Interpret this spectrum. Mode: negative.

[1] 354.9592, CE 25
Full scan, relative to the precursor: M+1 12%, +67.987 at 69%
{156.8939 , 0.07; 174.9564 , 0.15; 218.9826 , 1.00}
Likely inorganic or metal-containing ion. Elutes at 1.3 min.

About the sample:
Organism or sample type: Homo sapiens
Acquired on: ABI Sciex 6600 TripleTOF
Genotype: wild type
Strain: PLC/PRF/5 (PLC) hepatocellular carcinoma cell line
Material: Cultured cells
Sample: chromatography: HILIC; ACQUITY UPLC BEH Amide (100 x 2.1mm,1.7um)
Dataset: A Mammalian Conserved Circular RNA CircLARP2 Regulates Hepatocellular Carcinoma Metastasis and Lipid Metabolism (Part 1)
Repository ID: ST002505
